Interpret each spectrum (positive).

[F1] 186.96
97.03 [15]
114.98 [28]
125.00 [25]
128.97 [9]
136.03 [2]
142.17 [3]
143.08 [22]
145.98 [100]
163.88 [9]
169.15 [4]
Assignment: Reads as inorganic or metal-containing ion. RT 853 s. CE 35.

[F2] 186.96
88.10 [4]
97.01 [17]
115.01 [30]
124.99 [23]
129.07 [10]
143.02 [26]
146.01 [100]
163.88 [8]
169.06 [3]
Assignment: Reads as inorganic or metal-containing ion. This scan alone may not settle the call. RT 857 s. CE 35.

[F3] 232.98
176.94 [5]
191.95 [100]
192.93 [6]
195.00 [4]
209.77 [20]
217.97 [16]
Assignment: Reads as inorganic or metal-containing ion. This scan alone may not settle the call. RT 854 s. CE 35.

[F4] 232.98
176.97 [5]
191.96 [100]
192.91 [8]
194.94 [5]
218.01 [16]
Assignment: Reads as inorganic or metal-containing ion. This scan alone may not settle the call. RT 857 s. CE 35.

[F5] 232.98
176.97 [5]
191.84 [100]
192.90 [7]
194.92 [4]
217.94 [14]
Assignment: Reads as inorganic or metal-containing ion. This scan alone may not settle the call. RT 862 s. CE 35.

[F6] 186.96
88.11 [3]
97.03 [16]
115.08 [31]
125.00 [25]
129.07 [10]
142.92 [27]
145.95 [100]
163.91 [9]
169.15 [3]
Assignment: Reads as inorganic or metal-containing ion. This scan alone may not settle the call. RT 855 s. CE 35.

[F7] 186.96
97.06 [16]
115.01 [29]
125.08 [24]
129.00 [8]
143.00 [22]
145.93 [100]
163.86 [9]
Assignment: Reads as inorganic or metal-containing ion. This scan alone may not settle the call. RT 860 s. CE 35.

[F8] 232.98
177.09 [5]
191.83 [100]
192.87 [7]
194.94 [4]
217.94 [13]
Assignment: Reads as inorganic or metal-containing ion. RT 852 s. CE 35.

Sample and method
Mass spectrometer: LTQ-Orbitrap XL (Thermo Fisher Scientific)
Sample metadata: a blank or control run
Project: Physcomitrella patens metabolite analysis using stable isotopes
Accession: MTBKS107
